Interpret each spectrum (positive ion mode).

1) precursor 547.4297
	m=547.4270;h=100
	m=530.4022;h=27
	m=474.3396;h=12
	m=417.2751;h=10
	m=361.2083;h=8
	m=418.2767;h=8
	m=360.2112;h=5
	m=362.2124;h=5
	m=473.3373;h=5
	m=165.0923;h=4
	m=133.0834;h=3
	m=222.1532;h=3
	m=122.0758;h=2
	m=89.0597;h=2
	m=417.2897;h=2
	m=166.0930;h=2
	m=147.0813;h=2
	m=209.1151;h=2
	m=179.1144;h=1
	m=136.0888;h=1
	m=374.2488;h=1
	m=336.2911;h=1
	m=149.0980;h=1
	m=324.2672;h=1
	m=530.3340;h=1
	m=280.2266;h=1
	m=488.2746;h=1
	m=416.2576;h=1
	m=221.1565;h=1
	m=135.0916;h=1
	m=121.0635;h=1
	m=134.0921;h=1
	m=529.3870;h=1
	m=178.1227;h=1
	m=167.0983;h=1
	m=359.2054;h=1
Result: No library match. Formula: undetermined. Neutral losses: NH3 to 530.4022. Low-mass fragments fit 89.0597 C4H9O2+. Retention 133 s.

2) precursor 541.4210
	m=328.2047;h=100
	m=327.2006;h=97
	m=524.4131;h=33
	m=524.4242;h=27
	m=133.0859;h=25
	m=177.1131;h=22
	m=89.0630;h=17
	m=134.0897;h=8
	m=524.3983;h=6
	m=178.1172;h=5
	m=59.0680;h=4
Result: Composition C30H57N2O6+; not identified further. Another ion of the same compound would help confirm this. Retention 138 s.

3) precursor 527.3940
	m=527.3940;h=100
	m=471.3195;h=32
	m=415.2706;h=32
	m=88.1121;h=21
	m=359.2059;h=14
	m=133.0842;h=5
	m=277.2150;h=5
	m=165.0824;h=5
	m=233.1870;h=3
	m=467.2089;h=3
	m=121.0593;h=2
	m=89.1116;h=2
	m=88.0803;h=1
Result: Tentative composition C30H55O7+. Another ion of the same compound would help confirm this. Retention 141 s.

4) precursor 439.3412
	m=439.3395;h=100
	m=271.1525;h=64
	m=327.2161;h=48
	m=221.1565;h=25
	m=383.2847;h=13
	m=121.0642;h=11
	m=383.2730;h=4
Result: Tentative composition C26H47O5+. This scan alone may not settle the call. Estimated probability 0.71. Retention 143 s.
Peak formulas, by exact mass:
121.0642 C8H9O+
271.1525 C14H23O5+
327.2161 C18H31O5+
439.3395 precursor

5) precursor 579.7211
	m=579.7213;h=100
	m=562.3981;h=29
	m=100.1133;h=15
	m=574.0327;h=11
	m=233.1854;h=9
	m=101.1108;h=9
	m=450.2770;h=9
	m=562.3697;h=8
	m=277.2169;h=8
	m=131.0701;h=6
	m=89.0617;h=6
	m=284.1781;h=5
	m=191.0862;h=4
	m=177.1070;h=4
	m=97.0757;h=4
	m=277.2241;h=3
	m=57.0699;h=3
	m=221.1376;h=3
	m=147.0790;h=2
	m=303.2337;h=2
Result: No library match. Formula: undetermined. Low-mass fragments fit 97.0757 C5H9N2+, 57.0699 C4H9+. Retention 144 s.

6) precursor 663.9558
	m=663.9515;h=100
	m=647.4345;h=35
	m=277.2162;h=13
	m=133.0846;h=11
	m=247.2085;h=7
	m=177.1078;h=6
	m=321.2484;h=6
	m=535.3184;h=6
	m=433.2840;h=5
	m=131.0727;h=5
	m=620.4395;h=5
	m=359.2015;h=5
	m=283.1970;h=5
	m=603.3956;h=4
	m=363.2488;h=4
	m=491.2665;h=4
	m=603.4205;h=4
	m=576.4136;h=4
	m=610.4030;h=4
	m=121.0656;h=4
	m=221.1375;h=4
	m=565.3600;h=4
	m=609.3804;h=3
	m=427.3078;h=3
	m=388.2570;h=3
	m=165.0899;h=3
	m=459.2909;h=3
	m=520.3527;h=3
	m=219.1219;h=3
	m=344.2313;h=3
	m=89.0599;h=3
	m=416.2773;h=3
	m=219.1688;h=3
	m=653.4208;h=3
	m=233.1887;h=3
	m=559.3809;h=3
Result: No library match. Formula: undetermined. Low-mass fragments fit 121.0656 C8H9O+, 89.0599 C4H9O2+. Retention 144 s.

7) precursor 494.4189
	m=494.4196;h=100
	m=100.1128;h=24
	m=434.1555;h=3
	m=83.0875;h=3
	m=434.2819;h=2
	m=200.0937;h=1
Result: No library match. Ranked ion formulas (unconfirmed): C30H56NO4+, score 0.29. Low-mass fragments fit 100.1128 C6H14N+. Retention 146 s.

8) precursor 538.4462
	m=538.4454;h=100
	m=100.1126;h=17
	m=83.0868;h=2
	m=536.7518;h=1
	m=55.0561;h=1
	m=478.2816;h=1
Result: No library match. Ranked ion formulas (unconfirmed): C32H60NO5+, score 0.31. Low-mass fragments fit 100.1126 C6H14N+. Retention 146 s.

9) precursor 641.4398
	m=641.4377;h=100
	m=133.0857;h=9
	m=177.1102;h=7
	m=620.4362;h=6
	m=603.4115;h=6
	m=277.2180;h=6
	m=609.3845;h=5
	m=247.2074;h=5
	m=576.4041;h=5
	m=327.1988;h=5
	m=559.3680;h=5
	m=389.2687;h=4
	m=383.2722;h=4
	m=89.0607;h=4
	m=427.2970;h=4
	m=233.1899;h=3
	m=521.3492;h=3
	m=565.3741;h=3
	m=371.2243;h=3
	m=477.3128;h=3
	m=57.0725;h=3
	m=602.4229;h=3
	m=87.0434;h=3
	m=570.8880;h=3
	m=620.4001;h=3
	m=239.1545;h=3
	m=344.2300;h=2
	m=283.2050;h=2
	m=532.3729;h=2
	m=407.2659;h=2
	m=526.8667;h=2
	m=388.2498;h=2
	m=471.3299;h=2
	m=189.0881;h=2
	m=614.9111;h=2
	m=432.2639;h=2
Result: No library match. Formula: undetermined. Low-mass fragments fit 89.0607 C4H9O2+, 87.0434 C4H7O2+. Retention 147 s.

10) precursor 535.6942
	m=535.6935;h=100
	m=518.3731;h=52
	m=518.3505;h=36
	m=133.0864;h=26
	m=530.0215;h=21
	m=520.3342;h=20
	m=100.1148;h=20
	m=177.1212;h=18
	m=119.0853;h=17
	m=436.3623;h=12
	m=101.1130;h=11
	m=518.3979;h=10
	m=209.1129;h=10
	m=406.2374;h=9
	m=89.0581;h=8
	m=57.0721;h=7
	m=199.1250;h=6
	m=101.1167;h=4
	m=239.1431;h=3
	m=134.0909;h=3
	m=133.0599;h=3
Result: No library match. Formula: undetermined. Low-mass fragments fit 133.0864 C6H13O3+, 119.0853 C9H11+. Retention 151 s.

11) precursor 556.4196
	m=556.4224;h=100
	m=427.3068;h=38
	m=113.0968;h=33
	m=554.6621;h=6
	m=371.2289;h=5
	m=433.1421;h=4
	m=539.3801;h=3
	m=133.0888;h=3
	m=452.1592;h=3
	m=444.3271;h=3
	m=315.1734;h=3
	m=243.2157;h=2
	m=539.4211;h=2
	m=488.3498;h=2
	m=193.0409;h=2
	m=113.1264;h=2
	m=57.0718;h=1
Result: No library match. Ranked ion formulas (unconfirmed): C31H58NO7+, score 0.23. Low-mass fragments fit 113.0968 C7H13O+. Retention 153 s.

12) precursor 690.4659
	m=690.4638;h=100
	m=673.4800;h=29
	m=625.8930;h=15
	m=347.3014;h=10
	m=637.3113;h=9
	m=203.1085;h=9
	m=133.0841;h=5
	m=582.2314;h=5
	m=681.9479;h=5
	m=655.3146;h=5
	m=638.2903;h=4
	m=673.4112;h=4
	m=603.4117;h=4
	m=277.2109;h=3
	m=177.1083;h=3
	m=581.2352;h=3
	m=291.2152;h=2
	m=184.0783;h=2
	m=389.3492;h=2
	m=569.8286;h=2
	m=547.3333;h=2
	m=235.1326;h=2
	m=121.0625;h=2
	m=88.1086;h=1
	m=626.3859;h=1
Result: Tentative composition C36H69NO9P+. This scan alone may not settle the call. Retention 157 s.

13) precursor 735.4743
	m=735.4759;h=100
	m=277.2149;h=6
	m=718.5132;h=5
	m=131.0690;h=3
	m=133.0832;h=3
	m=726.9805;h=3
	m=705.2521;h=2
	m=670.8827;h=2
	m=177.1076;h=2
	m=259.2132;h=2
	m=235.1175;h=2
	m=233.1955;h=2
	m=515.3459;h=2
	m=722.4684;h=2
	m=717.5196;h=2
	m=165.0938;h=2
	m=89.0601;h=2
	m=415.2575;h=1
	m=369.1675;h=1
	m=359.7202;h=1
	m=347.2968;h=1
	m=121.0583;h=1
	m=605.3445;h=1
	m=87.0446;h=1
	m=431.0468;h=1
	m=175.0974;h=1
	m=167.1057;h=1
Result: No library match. Formula: undetermined. Low-mass fragments fit 89.0601 C4H9O2+, 87.0446 C4H7O2+. Retention 157 s.

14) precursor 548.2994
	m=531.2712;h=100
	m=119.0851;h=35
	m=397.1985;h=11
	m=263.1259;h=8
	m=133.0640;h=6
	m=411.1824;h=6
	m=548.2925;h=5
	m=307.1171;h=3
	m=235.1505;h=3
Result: C33H42NO6+; most likely C33H38O6 as [M+NH4]+. No structure assigned. Estimated probability 0.90. Retention 159 s.
Peak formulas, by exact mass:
119.0851 C9H11+
133.0640 C9H9O+
263.1259 C15H19O4+
397.1985 C24H29O5+
411.1824 C24H27O6+
531.2712 C33H39O6+ loss of NH3

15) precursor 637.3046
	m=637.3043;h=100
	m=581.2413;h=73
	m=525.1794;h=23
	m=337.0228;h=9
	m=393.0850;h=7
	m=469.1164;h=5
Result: Tentative composition C33H51O8P2+. Another ion of the same compound would help confirm this. Estimated probability 0.76. Retention 159 s.
Peak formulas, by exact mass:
337.0228 C11H15O8P2+
393.0850 C15H23O8P2+
469.1164 C21H27O8P2+
525.1794 C25H35O8P2+
581.2413 C29H43O8P2+ loss of C4H8
637.3043 precursor

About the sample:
Sample origin: Rattus norvegicus
Sample metadata: treatment: rest (no exercise); material: isolated skeletal muscle mitochondria (gastrocnemius); strain: low capacity runner (LCR); method: positive mode
Study: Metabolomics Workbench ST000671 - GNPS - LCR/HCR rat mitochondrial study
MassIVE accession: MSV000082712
